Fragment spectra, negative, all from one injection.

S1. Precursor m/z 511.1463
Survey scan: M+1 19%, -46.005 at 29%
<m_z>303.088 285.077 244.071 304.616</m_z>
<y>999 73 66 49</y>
<annotation>"C16H15O6-" "C16H13O5-" "" ""</annotation>
Result: Ion formula C23H27O13-; adduct and structure open. RT 3.3 min. CE 30.

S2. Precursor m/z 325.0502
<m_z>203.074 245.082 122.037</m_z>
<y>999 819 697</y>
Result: Best ion formula, uncertain: C16H10ClN4O2-. RT 1.9 min. CE 30.

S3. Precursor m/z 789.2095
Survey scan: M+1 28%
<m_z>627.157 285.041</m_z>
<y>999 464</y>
<annotation>"C27H31O17-" "C15H9O6-"</annotation>
Result: Likely formula C33H42O22 ([M-H]-, ion C33H41O22-). This scan alone may not settle the call. RT 2.0 min. CE 30.

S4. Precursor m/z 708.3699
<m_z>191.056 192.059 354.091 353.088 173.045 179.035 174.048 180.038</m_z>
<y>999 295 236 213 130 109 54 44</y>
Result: No confident formula. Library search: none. The spectrum may be mixed. RT 3.2 min. CE 30.

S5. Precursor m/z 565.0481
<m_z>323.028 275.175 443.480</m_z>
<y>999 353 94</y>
<annotation>"C9H12N2O9P-" "" ""</annotation>
Result: Likely formula C15H24N2O17P2 ([M-H]-, ion C15H23N2O17P2-). RT 0.9 min. CE 30.
Structure candidates for C15H24N2O17P2 [M-H]-, most likely first: Uridine diphosphate glucose, O=c1nc(O)ccn1C1OC(COP(=O)(O)OP(=O)(O)OC2OC(CO)C(O)C(O)C2O)C(O)C1O (0.30); O=c1ccn(C2OC(COP(=O)(O)OP(=O)(O)OC3OC(C(O)CO)C(O)C3O)C(O)C2O)c(=O)[nH]1 (0.12); O=c1ccn(C2OC(COP(=O)(O)OP(=O)(O)OCC3(O)OC(CO)C(O)C3O)C(O)C2O)c(=O)[nH]1 (0.05); O=c1ccn(C2OC(COP(=O)(O)OP(=O)(O)OC3C(O)C(O)C(O)C(O)C3O)C(O)C2O)c(=O)[nH]1 (0.05); O=c1ccn(C2OC(COP(=O)(O)OP(=O)(O)OCC3OC(O)C(O)C(O)C3O)C(O)C2O)c(=O)[nH]1 (0.04); something else (0.44)

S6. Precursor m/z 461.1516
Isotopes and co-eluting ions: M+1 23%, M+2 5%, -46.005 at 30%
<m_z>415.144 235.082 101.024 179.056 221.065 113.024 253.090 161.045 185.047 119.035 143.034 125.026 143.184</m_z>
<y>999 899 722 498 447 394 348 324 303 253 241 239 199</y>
<annotation>"" "C9H15O7-" "C4H5O3-" "C6H11O6-" "" "C5H5O3-" "" "C6H9O5-" "" "C4H7O4-" "C6H7O4-" "" ""</annotation>
Result: Ion formula C16H29O15-; adduct and structure open. RT 0.6 min. CE 30.

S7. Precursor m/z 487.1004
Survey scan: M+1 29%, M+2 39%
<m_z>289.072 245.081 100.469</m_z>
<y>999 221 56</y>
<annotation>"C15H13O6-" "C14H13O4-" ""</annotation>
Result: Likely formula C21H24O11 ([M+Cl]-, ion C21H24ClO11-). RT 1.3 min. CE 30.

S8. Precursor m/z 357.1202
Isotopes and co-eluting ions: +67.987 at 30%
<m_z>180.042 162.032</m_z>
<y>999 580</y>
<annotation>"C9H8O4-•" "C9H6O3-•"</annotation>
Result: Best ion formula, uncertain: C16H21O9-. This scan alone may not settle the call. RT 2.8 min. CE 30.
Structure candidates for C16H22O9 [M-H]-, most likely first: COc1cc(C=CCO)cc(O)c1OC1OC(CO)C(O)C(O)C1O (0.19); something else (0.81)

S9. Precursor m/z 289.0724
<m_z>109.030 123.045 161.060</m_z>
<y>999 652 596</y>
<annotation>"C6H5O2-" "C7H7O2-" "C10H9O2-"</annotation>
Result: [M-H]- of C15H14O6; best candidate, uncertain: epicatechin, Oc1cc(O)c2c(c1)OC(c1ccc(O)c(O)c1)C(O)C2. This scan alone may not settle the call. RT 1.8 min. CE 30.
Structure candidates for C15H14O6 [M-H]-, most likely first: epicatechin, Oc1cc(O)c2c(c1)OC(c1ccc(O)c(O)c1)C(O)C2 (0.51); Oc1cc(O)c(CC2OC2c2ccc(O)c(O)c2)c(O)c1 (0.04); something else (0.45)

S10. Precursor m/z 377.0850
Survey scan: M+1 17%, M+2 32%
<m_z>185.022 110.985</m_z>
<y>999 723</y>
<annotation>"C4H10O6P-" "CH4O4P-"</annotation>
Result: Best ion formula, uncertain: C11H22O12P-. This scan alone may not settle the call. RT 0.8 min. CE 30.

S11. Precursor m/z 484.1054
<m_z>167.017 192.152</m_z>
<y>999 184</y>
<annotation>"C8H7O2S-" ""</annotation>
Result: Likely formula C19H23N3O10S ([M-H]-, ion C19H22N3O10S-). This scan alone may not settle the call. RT 2.7 min. CE 30.
Structure candidates for C19H23N3O10S [M-H]-, most likely first: NC(CCC(=O)NC(CSc1c(C=CC(=O)O)ccc(O)c1O)C(=O)NCC(=O)O)C(=O)O (0.31); NC(CCC(=O)NC(CSC(=Cc1ccc(O)c(O)c1)C(=O)O)C(=O)NCC(=O)O)C(=O)O (0.05); something else (0.64)

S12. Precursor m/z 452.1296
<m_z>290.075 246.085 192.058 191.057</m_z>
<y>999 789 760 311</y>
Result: Best ion formula, uncertain: C21H23O11-. What was isolated is the M+1 isotope of that ion. RT 3.4 min. CE 30.

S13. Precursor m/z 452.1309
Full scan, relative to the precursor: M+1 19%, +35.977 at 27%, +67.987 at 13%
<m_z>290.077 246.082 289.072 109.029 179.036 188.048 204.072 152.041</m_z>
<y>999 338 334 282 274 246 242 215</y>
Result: Precursor loses C6H10O5 to 290.077. By mass alone: 109.029 C6H5O2-. No confident formula. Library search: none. RT 1.4 min. CE 30.

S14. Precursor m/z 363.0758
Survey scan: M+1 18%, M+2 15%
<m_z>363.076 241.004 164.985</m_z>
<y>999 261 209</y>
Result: Best ion formula, uncertain: C14H19O9S-. This scan alone may not settle the call. RT 3.5 min. CE 30.

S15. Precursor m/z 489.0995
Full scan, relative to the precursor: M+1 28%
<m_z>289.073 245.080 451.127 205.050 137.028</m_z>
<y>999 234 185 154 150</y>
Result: Best ion formula, uncertain: C21H24ClO11-. What was isolated is the M+2 isotope of that ion. RT 1.9 min. CE 30.

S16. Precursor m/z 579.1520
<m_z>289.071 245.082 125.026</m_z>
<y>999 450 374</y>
<annotation>"C15H13O6-" "C14H13O4-" ""</annotation>
Result: Ion formula C30H27O12-; adduct and structure open. RT 2.0 min. CE 30.

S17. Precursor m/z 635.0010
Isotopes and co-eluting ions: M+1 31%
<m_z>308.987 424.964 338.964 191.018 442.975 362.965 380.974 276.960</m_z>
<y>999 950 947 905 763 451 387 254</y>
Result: Likely inorganic or metal-containing ion. RT 0.7 min. CE 30.

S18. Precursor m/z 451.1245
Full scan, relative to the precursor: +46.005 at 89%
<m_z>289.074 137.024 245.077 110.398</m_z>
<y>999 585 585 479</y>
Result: Ion formula C21H23O11-; adduct and structure open. This scan alone may not settle the call. RT 1.0 min. CE 30.

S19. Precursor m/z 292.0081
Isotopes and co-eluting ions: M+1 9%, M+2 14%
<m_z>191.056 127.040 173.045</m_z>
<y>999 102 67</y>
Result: No confident formula. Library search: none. RT 0.6 min. CE 30.

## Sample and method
Species: Ipomoea batatas
Acquired on: Shimadzu LCMS-9030
Method: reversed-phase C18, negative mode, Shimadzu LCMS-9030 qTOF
Material: leaves
Extract: 80% methanol
Strain: Bellevue
Sample: chromatography: Reversed phase; Shim pack Velox C18 (100 x 2.1 mm, 2.7 um)
Project: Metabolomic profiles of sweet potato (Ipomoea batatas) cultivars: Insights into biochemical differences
